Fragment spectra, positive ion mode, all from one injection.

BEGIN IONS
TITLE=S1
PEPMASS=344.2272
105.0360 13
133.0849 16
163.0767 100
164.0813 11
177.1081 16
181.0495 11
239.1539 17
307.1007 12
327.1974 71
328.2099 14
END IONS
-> Composition C14H34NO8+; not identified further. This scan alone may not settle the call. Observed at 2.3 min.

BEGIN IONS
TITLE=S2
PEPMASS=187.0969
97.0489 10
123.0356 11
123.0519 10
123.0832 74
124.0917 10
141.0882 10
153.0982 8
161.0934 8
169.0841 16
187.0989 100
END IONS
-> Ion formula probably C9H15O4+. Observed at 2.4 min.

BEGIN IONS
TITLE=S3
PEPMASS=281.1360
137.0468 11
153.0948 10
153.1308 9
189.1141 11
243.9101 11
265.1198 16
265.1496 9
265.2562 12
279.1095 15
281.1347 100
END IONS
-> Formula: undetermined. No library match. Observed at 2.5 min.

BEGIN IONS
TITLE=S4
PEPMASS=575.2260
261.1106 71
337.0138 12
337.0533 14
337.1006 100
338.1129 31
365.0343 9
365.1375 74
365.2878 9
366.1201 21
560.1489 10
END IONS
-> C31H36NaO9+; most likely C31H36O9 as [M+Na]+. No structure assigned. This scan alone may not settle the call. Observed at 2.5 min.

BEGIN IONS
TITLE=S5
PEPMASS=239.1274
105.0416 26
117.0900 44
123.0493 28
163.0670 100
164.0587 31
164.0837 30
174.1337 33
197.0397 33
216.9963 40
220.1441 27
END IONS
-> Ion formula probably C13H19O4+. This scan alone may not settle the call. Some main peaks are unassigned, so the spectrum may be mixed. Observed at 2.3 min.

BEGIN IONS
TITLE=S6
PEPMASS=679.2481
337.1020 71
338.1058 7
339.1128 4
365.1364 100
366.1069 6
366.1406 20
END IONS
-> Ion formula probably C35H35N8O5S+. This scan alone may not settle the call. Observed at 2.4 min.
Candidates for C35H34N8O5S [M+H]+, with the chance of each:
- [C-]#[N+]C(=Cc1cc2c(s1)-c1ccc(N(C)CCOC(=O)NCc3ccc(COc4nc(N)nc5nc[nH]c45)cc3)cc1C2(C)C)C(=O)OC, p=0.21
- COC(=O)C(C#N)=Cc1cc2c(s1)-c1ccc(N(C)CCOC(=O)NCc3ccc(COc4nc(N)nc5nc[nH]c45)cc3)cc1C2(C)C, p=0.06
- none of these, p=0.73

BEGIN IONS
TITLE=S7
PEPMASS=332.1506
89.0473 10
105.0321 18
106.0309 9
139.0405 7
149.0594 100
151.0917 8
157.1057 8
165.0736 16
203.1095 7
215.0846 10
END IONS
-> Composition C18H22NO5+; not identified further. This scan alone may not settle the call. Observed at 2.6 min.
Candidates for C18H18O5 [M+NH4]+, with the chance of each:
- Diethylene glycol dibenzoate, O=C(OCCOCCOC(=O)c1ccccc1)c1ccccc1, p=0.30
- none of these, p=0.70
Peak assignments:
- 105.0321 C7H5O+
- 139.0405 C7H7O3+
- 149.0594 C9H9O2+
- 215.0846 C17H11+

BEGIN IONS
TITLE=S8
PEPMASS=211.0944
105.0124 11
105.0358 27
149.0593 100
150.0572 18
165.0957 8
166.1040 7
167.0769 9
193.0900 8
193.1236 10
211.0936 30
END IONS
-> Composition C11H15O4+; not identified further. This scan alone may not settle the call. Observed at 2.6 min.
Peak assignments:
- 149.0593 C9H9O2+ (loss of C2H6O2)

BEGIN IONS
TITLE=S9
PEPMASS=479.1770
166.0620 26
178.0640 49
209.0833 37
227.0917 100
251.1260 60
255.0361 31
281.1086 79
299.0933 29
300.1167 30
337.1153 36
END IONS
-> Composition C20H31O13+; not identified further. This scan alone may not settle the call. Observed at 2.3 min.

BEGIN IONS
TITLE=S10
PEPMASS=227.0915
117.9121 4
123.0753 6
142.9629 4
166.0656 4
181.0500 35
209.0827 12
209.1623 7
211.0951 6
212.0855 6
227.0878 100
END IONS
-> Mass differences fit H2O to 209.0827, C2H6O to 181.0500. Ranked ion formulas (unconfirmed): C11H15O5+ (38% of fragment height); C12H11N4O+ (43% of fragment height). Top candidate: [M+H]+ of C11H14O5. Under C11H15O5+: assigned ions: 209.0827 C11H13O4+, 181.0500 C9H9O4+. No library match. Observed at 2.4 min.

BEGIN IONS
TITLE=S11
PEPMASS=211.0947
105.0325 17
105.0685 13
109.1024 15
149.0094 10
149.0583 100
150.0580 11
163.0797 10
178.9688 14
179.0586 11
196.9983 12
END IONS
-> C11H15O4+; most likely C11H14O4 as [M+H]+. No structure assigned. This scan alone may not settle the call. Observed at 2.5 min.
Candidates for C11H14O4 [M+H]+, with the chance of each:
- 2-(2-Hydroxyethoxy)ethyl benzoate, O=C(OCCOCCO)c1ccccc1, p=0.22
- 2-(methoxymethoxy)ethyl benzoate, COCOCCOC(=O)c1ccccc1, p=0.04
- none of these, p=0.74
Peak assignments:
- 105.0325 C7H5O+
- 105.0685 C8H9+
- 109.1024 C8H13+
- 149.0583 C9H9O2+ (loss of C2H6O2)

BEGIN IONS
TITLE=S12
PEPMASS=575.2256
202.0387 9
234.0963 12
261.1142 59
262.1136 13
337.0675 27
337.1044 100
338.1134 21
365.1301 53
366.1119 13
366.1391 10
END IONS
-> C31H36NaO9+; most likely C31H36O9 as [M+Na]+. No structure assigned. This scan alone may not settle the call. Observed at 2.4 min.
Peak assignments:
- 261.1142 C15H17O4+

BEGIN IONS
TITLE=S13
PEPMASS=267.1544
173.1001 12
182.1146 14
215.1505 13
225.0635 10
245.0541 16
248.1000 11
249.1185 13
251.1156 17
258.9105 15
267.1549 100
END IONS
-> Ion formula probably C13H24NaO4+. This scan alone may not settle the call. Observed at 2.6 min.

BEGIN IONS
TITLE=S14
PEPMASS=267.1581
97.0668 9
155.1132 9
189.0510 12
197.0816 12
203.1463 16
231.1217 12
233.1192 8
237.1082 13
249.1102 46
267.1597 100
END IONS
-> Composition C15H23O4+; not identified further. This scan alone may not settle the call. Observed at 2.6 min.

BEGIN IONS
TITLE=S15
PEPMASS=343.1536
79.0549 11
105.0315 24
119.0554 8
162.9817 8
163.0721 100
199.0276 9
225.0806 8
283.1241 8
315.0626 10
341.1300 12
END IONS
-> Composition C20H23O5+; not identified further. This scan alone may not settle the call. Some main peaks are unassigned, so the spectrum may be mixed. Observed at 2.6 min.

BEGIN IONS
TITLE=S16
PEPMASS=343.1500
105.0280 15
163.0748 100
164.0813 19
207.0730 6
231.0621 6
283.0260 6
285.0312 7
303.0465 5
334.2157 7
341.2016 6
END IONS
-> [M+H]+ of C20H22O5; a weak lead is Di(propylene glycol) dibenzoate, CC(COCC(C)OC(=O)c1ccccc1)OC(=O)c1ccccc1 or something close to it. This scan alone may not settle the call. Observed at 2.6 min.
Candidates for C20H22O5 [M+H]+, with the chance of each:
- Di(propylene glycol) dibenzoate, CC(COCC(C)OC(=O)c1ccccc1)OC(=O)c1ccccc1, p=0.42
- 2-(2-benzoyloxypropoxy)propyl benzoate, CC(COC(=O)c1ccccc1)OCC(C)OC(=O)c1ccccc1, p=0.07
- 3-(3-benzoyloxypropoxy)propyl benzoate, O=C(OCCCOCCCOC(=O)c1ccccc1)c1ccccc1, p=0.04
- none of these, p=0.47
Peak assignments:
- 163.0748 C10H11O2+

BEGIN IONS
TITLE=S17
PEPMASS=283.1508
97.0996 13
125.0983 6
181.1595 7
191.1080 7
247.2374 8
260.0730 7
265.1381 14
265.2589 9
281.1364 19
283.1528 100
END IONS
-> Ion formula probably C15H23O5+. This scan alone may not settle the call. Observed at 2.5 min.

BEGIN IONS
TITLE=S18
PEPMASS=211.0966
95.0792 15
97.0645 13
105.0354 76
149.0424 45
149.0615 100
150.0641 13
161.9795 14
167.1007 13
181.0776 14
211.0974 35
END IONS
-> Composition C11H15O4+; not identified further. This scan alone may not settle the call. Some main peaks are unassigned, so the spectrum may be mixed. Observed at 2.6 min.

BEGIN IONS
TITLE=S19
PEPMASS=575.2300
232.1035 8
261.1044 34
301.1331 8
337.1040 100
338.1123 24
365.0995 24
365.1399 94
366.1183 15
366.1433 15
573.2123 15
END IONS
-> Ion formula probably C31H36NaO9+. This scan alone may not settle the call. Observed at 2.6 min.

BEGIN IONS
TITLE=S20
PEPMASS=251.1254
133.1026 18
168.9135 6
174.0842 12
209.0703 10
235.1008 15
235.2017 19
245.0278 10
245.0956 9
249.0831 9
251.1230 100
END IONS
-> Ion formula probably C12H20NaO4+. Another ion of the same compound would help confirm this. Observed at 2.4 min.

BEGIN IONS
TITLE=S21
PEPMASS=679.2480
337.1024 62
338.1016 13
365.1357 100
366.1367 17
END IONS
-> Ion formula probably C35H35N8O5S+. This scan alone may not settle the call. Observed at 2.3 min.
Candidates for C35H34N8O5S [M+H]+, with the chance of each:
- [C-]#[N+]C(=Cc1cc2c(s1)-c1ccc(N(C)CCOC(=O)NCc3ccc(COc4nc(N)nc5nc[nH]c45)cc3)cc1C2(C)C)C(=O)OC, p=0.24
- COC(=O)C(C#N)=Cc1cc2c(s1)-c1ccc(N(C)CCOC(=O)NCc3ccc(COc4nc(N)nc5nc[nH]c45)cc3)cc1C2(C)C, p=0.07
- none of these, p=0.69

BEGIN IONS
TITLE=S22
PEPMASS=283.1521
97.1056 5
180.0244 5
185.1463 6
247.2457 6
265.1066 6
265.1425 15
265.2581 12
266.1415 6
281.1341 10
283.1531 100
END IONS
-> Ion formula probably C15H23O5+. This scan alone may not settle the call. Observed at 2.5 min.

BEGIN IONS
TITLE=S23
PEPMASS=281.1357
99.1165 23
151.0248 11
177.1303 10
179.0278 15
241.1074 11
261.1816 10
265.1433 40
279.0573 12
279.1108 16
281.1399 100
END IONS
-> Fragments with one fitting formula: 99.1165 C7H15+. Formula: undetermined. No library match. Observed at 2.5 min.

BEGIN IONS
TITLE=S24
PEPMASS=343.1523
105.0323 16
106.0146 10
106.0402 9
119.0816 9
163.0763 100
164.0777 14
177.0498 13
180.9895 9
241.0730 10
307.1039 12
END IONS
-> [M+H]+ of C20H22O5; best candidate, uncertain: Di(propylene glycol) dibenzoate, CC(COCC(C)OC(=O)c1ccccc1)OC(=O)c1ccccc1. Observed at 2.6 min.
Candidates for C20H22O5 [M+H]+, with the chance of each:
- Di(propylene glycol) dibenzoate, CC(COCC(C)OC(=O)c1ccccc1)OC(=O)c1ccccc1, p=0.63
- 2-(2-benzoyloxypropoxy)propyl benzoate, CC(COC(=O)c1ccccc1)OCC(C)OC(=O)c1ccccc1, p=0.04
- none of these, p=0.33
Peak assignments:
- 105.0323 C7H5O+
- 163.0763 C10H11O2+

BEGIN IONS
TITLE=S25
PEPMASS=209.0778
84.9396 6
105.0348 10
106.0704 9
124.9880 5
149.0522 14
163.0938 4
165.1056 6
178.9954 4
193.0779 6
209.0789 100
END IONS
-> Ion formula probably C11H13O4+. This scan alone may not settle the call. Observed at 2.4 min.

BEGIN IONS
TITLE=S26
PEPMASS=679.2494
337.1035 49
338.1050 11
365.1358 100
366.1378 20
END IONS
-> Ion formula probably C35H35N8O5S+. This scan alone may not settle the call. Observed at 2.3 min.
Candidates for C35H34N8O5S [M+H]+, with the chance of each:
- [C-]#[N+]C(=Cc1cc2c(s1)-c1ccc(N(C)CCOC(=O)NCc3ccc(COc4nc(N)nc5nc[nH]c45)cc3)cc1C2(C)C)C(=O)OC, p=0.21
- COC(=O)C(C#N)=Cc1cc2c(s1)-c1ccc(N(C)CCOC(=O)NCc3ccc(COc4nc(N)nc5nc[nH]c45)cc3)cc1C2(C)C, p=0.06
- none of these, p=0.73

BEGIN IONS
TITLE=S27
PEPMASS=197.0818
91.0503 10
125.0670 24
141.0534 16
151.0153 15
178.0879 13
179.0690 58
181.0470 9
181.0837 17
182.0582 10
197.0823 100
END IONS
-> Ion formula probably C10H13O4+. This scan alone may not settle the call. Observed at 2.2 min.

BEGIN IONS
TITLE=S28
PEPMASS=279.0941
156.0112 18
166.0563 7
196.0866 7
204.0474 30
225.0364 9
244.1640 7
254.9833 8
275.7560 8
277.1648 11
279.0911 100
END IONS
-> Formula: undetermined. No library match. Observed at 2.4 min.

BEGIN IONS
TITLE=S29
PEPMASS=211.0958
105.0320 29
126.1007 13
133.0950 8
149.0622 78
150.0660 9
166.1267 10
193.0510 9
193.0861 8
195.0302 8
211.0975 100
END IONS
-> Composition C11H15O4+; not identified further. This scan alone may not settle the call. Observed at 2.7 min.

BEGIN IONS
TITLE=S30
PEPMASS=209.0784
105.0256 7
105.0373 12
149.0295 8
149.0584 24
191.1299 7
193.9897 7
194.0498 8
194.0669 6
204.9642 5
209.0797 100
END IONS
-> Ion formula probably C11H13O4+. This scan alone may not settle the call. Observed at 2.2 min.

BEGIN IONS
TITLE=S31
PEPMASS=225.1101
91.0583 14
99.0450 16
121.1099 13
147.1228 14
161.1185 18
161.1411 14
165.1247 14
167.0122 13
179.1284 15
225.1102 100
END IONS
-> Ion formula probably C10H18NaO4+. Another ion of the same compound would help confirm this. Observed at 2.5 min.

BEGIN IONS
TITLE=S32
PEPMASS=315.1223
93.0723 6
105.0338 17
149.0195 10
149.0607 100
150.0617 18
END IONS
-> [M+H]+ of C18H18O5, probably Diethylene glycol dibenzoate, O=C(OCCOCCOC(=O)c1ccccc1)c1ccccc1. This scan alone may not settle the call. Observed at 2.6 min.
Candidates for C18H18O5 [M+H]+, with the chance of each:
- Diethylene glycol dibenzoate, O=C(OCCOCCOC(=O)c1ccccc1)c1ccccc1, p=0.87
- none of these, p=0.13
Peak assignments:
- 105.0338 C7H5O+ benzoyl
- 149.0607 C9H9O2+

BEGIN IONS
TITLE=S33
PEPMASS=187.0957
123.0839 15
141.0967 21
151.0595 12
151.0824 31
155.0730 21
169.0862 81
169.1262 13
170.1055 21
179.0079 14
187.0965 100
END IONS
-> Ion formula probably C9H15O4+. This scan alone may not settle the call. Observed at 2.2 min.

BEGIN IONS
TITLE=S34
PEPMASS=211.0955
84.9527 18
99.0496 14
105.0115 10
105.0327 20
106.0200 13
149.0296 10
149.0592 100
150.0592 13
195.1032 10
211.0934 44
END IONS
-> [M+H]+ of C11H14O4, probably 2-(2-Hydroxyethoxy)ethyl benzoate, O=C(OCCOCCO)c1ccccc1. Class: Benzene and substituted derivatives. This scan alone may not settle the call. Observed at 2.5 min.
Candidates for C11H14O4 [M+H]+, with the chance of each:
- 2-(2-Hydroxyethoxy)ethyl benzoate, O=C(OCCOCCO)c1ccccc1, p=0.71
- none of these, p=0.29
Peak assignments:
- 105.0327 C7H5O+ benzoyl
- 149.0592 C9H9O2+ (loss of C2H6O2)

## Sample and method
Organism: Homo sapiens
MS platform: maXis
Preparation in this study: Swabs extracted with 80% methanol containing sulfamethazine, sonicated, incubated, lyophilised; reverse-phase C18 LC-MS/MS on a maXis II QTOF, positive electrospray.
Run details: clinical group: deceased; extract: 80% methanol; method: reverse phase C18, positive ESI, maXis II; treatment: decomposition of donor body outdoors; material: skin swab
Title: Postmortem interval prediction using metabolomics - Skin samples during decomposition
